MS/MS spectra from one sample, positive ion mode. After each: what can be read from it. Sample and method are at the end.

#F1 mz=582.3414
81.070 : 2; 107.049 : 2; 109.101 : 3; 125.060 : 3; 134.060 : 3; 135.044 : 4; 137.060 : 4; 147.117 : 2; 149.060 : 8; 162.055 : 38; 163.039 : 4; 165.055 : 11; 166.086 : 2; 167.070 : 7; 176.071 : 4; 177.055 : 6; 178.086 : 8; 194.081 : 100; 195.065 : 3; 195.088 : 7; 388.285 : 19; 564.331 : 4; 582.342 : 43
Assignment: Candidate ion formulas, none certain: C34H48NO7+ 0.78. Assuming C34H48NO7+: main product ions: 564.331 C34H46NO6+, 388.285 C24H38NO3+, 194.081 C10H12NO3+, 178.086 C10H12NO2+, 177.055 C10H9O3+, 167.070 C9H11O3+, 165.055 C9H9O3+, 163.039 C9H7O3+, 162.055 C9H8NO2+, 149.060 C9H9O2+, 135.044 C8H7O2+. RT = 4.7 min

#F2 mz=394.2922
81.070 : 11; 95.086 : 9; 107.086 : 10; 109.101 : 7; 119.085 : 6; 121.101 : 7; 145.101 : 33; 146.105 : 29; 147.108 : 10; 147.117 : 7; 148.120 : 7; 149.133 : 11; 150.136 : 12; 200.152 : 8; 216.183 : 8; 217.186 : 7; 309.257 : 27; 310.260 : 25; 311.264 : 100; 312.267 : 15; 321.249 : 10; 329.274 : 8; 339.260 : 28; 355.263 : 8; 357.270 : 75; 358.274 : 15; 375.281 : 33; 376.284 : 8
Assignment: Ion formula probably C23H40NO4+. This scan alone may not settle the call. Some main peaks are unassigned, so the spectrum may be mixed. RT = 4.8 min

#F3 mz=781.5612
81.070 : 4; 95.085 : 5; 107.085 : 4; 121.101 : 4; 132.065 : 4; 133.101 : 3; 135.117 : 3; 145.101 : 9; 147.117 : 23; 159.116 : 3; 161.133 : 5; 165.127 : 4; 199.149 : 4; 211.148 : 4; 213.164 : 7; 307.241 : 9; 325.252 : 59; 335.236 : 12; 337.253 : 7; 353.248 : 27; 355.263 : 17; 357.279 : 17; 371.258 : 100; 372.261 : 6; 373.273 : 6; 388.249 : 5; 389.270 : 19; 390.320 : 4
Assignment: [M+H]+ of C48H76O8; a weak lead is CC(CCC(=O)O)C1CCC2C3C(O)CC4CC(OC(=O)CCC(C)C5CCC6C7C(O)CC8CC(O)CCC8(C)C7CC(=O)C56C)CCC4(C)C3CCC12C or something close to it. (p = 0.58). RT = 4.9 min.
Assigned peaks: m/z 389.270 C24H37O4+; m/z 373.273 C24H37O3+; m/z 371.258 C24H35O3+; m/z 357.279 C24H37O2+; m/z 355.263 C24H35O2+; m/z 353.248 C24H33O2+; m/z 337.253 C24H33O+; m/z 335.236 C24H31O+; m/z 325.252 C23H33O+; m/z 307.241 C23H31+; m/z 213.164 C16H21+; m/z 211.148 C16H19+; m/z 199.149 C15H19+; m/z 161.133 C12H17+; m/z 147.117 C11H15+; m/z 145.101 C11H13+; m/z 95.085 C7H11+

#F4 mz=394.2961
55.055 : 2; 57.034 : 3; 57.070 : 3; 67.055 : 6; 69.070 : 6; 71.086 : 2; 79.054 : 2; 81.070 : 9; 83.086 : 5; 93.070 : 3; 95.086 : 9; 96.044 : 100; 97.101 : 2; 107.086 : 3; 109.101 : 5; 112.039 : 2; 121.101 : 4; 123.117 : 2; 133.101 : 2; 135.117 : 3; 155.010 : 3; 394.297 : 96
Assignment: Ion formula probably C23H40NO4+. This scan alone may not settle the call. (p = 0.76). RT = 5.0 min.
Assigned peaks: m/z 394.297 precursor; m/z 109.101 C8H13+; m/z 96.044 C5H6NO+; m/z 95.086 C7H11+; m/z 83.086 C6H11+; m/z 81.070 C6H9+; m/z 69.070 C5H9+; m/z 67.055 C5H7+

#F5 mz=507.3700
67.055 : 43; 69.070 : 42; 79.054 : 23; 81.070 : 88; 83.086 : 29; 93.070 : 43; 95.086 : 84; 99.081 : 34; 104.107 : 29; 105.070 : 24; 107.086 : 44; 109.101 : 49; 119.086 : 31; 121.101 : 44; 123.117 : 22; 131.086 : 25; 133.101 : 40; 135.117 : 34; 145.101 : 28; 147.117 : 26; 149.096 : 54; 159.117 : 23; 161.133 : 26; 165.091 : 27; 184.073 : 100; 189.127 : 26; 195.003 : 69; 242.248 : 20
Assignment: Low-mass fragments fit 161.133 C12H17+, 159.117 C12H15+, 147.117 C11H15+, 145.101 C11H13+, 135.117 C10H15+, 133.101 C10H13+, 131.086 C10H11+, 123.117 C9H15+, 119.086 C9H11+, 109.101 C8H13+, 107.086 C8H11+, 105.070 C8H9+, 104.107 C5H14NO+, 95.086 C7H11+, 93.070 C7H9+, 83.086 C6H11+, 81.070 C6H9+, 79.054 C6H7+, 69.070 C5H9+, 67.055 C5H7+. RT = 5.1 min

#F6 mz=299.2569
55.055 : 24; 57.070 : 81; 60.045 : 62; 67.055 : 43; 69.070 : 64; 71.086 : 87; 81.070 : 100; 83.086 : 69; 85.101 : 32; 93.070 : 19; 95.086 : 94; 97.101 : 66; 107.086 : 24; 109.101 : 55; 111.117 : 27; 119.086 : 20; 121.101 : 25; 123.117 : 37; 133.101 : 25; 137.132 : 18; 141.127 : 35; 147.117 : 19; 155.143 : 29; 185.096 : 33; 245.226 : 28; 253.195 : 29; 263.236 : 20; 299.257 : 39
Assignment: C18H35O3+; most likely C18H34O3 as [M+H]+. No structure assigned. Likely class: Fatty Acyls. (p = 0.83). RT = 5.1 min.
Assigned peaks: m/z 299.257 precursor; m/z 263.236 C18H31O+ (2 H2O lost); m/z 245.226 C18H29+ (3 H2O lost); m/z 155.143 C10H19O+; m/z 147.117 C11H15+; m/z 141.127 C9H17O+; m/z 137.132 C10H17+; m/z 133.101 C10H13+; m/z 123.117 C9H15+; m/z 119.086 C9H11+; m/z 111.117 C8H15+; m/z 109.101 C8H13+; m/z 107.086 C8H11+; m/z 97.101 C7H13+; m/z 95.086 C7H11+; m/z 93.070 C7H9+; m/z 85.101 C6H13+; m/z 83.086 C6H11+; m/z 81.070 C6H9+; m/z 71.086 C5H11+; m/z 69.070 C5H9+; m/z 67.055 C5H7+; m/z 57.070 C4H9+; m/z 55.055 C4H7+
Possible structures for C18H34O3 [M+H]+ (probability): 9-Oxooctadecanoic acid, CCCCCCCCCC(=O)CCCCCCCC(=O)O 0.46; 10-Oxooctadecanoic acid, CCCCCCCCC(=O)CCCCCCCCC(=O)O 0.05; FA 18:1+1O, CCCCCCCCC1OC1CCCCCCCC(=O)O 0.04; not listed 0.45

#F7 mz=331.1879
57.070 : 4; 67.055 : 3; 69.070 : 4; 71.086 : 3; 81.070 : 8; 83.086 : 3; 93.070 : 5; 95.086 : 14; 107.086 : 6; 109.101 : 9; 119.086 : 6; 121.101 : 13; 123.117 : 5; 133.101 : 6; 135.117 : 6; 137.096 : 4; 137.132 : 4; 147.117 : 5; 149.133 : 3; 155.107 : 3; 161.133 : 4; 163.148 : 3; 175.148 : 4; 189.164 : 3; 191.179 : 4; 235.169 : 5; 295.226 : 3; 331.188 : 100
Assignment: Ion formula probably C18H28NaO4+. (p = 0.70). RT = 5.1 min.
Assigned peaks: m/z 331.188 precursor; m/z 235.169 C15H23O2+ (C3H5NaO2 lost); m/z 191.179 C14H23+; m/z 189.164 C14H21+; m/z 175.148 C13H19+; m/z 163.148 C12H19+; m/z 161.133 C12H17+; m/z 155.107 C9H15O2+; m/z 149.133 C11H17+; m/z 147.117 C11H15+; m/z 137.132 C10H17+; m/z 137.096 C9H13O+; m/z 135.117 C10H15+; m/z 133.101 C10H13+; m/z 123.117 C9H15+; m/z 119.086 C9H11+; m/z 109.101 C8H13+; m/z 107.086 C8H11+; m/z 95.086 C7H11+; m/z 93.070 C7H9+; m/z 83.086 C6H11+; m/z 81.070 C6H9+; m/z 71.086 C5H11+; m/z 69.070 C5H9+; m/z 67.055 C5H7+; m/z 57.070 C4H9+

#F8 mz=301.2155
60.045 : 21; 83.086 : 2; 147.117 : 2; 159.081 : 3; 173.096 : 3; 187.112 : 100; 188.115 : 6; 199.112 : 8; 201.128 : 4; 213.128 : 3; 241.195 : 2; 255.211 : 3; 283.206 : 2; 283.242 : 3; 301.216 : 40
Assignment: C20H29O2+; most likely C20H28O2 as [M+H]+. No structure assigned. (p = 0.85). RT = 5.2 min.
Assigned peaks: m/z 301.216 precursor; m/z 199.112 C14H15O+; m/z 187.112 C13H15O+

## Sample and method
Organism: Homo sapiens
MS platform: Q Exactive
Extract: ethanol-water (9:1)
Method: C18 positive ESI, Q Exactive
Material: feces
Clinical group: healthy
Project: Amerindians UrbanizationGradient
MassIVE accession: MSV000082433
